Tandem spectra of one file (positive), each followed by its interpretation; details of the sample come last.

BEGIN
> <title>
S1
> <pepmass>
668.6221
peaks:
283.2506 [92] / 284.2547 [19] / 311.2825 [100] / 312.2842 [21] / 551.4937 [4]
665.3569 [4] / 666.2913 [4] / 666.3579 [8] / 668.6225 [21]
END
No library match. Formula candidates: C41H82NO5+ (score 0.14, explains 42%). Elutes at 479 s.

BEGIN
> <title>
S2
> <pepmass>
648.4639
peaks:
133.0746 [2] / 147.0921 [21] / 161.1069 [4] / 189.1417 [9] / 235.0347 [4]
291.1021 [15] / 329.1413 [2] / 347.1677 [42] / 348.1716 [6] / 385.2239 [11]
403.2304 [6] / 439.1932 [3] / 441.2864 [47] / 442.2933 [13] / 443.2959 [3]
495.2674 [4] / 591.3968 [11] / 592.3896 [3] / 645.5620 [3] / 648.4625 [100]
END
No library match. No formula scored well. Fragments with one fitting formula: 161.1069 C10H13N2+, 147.0921 C9H11N2+. Elutes at 466 s.

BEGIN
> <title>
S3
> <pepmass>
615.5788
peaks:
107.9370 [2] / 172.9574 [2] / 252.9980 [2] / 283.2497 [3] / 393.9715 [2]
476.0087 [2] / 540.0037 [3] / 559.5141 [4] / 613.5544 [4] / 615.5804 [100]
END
Best ion formula, uncertain: C38H76N2NaO2+. This scan alone may not settle the call. Elutes at 528 s.

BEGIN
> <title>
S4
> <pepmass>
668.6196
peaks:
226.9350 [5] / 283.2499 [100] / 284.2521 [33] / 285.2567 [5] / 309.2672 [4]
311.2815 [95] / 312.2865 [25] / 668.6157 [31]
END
Best ion formula, uncertain: C41H82NO5+. The call may need more than this one scan. Estimated probability 0.70. Elutes at 536 s.

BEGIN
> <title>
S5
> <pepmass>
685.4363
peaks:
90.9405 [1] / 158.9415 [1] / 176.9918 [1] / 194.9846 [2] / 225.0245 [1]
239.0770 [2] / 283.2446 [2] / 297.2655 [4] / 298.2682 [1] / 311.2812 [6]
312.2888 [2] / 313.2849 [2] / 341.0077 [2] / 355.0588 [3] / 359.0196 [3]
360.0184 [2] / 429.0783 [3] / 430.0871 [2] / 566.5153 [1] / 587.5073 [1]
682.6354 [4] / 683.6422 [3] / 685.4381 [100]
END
Best ion formula, uncertain: C42H63NaO4P+. This ion alone may not settle the call. Elutes at 531 s.

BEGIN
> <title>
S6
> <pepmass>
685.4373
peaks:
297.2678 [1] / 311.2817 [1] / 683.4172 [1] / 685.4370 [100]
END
Ion formula C42H63NaO4P+; adduct and structure open. This ion alone may not settle the call. Elutes at 495 s.

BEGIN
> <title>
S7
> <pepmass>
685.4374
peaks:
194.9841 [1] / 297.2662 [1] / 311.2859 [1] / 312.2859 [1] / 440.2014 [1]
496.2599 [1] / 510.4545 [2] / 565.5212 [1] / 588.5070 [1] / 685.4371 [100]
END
Best ion formula, uncertain: C37H67O7P2+. This scan alone may not settle the call. Elutes at 439 s.

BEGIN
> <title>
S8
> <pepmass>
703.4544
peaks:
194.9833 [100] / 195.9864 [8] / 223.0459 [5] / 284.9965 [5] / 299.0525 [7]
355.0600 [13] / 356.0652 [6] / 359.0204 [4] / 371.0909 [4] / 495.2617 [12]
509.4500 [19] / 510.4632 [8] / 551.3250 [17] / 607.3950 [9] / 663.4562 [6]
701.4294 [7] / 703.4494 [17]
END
Best ion formula, uncertain: C35H69NaO10P+. Elutes at 448 s.

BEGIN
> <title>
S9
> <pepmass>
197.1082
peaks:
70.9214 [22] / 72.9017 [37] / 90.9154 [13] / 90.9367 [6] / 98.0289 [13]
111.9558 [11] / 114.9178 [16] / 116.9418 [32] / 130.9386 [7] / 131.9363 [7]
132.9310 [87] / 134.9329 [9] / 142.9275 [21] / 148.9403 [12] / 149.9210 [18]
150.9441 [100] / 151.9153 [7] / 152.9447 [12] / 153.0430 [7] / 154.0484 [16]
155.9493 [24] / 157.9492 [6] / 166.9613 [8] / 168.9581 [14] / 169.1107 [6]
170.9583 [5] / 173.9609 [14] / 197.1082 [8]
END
Reads as inorganic or metal-containing ion. Estimated probability 0.80. Elutes at 566 s.

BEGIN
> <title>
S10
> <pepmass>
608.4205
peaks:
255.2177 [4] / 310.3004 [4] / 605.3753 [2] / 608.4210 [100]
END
Best ion formula, uncertain: C31H64NO6P2+. This scan alone may not settle the call. Elutes at 473 s.

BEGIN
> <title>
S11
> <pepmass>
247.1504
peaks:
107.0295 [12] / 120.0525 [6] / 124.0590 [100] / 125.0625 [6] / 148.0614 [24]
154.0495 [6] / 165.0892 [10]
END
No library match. No formula scored well. Elutes at 471 s.

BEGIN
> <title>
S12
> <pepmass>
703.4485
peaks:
194.9825 [8] (C6H5NaO4P+) / 439.1950 [19] / 495.2625 [87] (C28H41NaO4P+) / 496.2716 [6] / 551.3273 [100]
552.3328 [7] / 607.3905 [90] / 608.3908 [9] / 663.4563 [46] / 664.4559 [4]
701.4118 [7]
END
Best ion formula, uncertain: C42H65NaO5P+. Estimated probability 0.87. Elutes at 504 s.

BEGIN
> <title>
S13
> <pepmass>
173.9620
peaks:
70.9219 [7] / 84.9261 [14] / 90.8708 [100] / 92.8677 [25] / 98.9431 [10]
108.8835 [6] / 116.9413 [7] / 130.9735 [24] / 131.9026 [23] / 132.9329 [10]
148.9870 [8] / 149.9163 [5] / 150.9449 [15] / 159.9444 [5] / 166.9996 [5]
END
Reads as inorganic or metal-containing ion. Estimated probability 0.80. Elutes at 567 s.

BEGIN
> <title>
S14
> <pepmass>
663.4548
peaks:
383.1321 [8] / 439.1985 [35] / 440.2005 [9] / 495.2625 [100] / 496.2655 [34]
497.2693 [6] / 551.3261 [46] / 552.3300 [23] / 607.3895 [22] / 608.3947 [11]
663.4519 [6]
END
Ion formula C42H64O4P+; adduct and structure open. This scan alone may not settle the call. Elutes at 501 s.

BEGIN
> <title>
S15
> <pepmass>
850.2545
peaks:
73.0112 [5] / 149.0208 [5] / 167.0316 [8] / 223.0456 [19] (C7H11O8+) / 224.0454 [6]
225.0241 [7] (C6H9O9+) / 281.0381 [7] / 284.9960 [19] (C6H7NO12+•) / 285.9968 [5] / 297.0688 [7]
299.0496 [38] / 300.0487 [8] / 341.0080 [7] / 355.0599 [100] / 356.0605 [30]
357.0578 [19] / 359.0195 [33] / 360.0204 [15] / 361.0171 [6] / 371.0911 [34] (C23H15O5+)
372.0937 [11] / 373.0870 [9] / 415.0315 [5] / 429.0824 [23] (C21H17O10+) / 430.0828 [11]
431.0800 [6] / 445.1121 [10] (C22H21O10+) / 446.1126 [5] (C14H24NO15+)
END
Best ion formula, uncertain: C42H44NO18+. This ion alone may not settle the call. Estimated probability 0.78. Elutes at 459 s.

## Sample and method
Sample origin: Micrococcus sp.
Instrument: impact HD
Medium: TSB
Setting: human skin isolate
Material: culture extract of skin isolate
Extract: SPE HLB, 100% MeOH elution
Project: Human Skin Microbiome Isolates
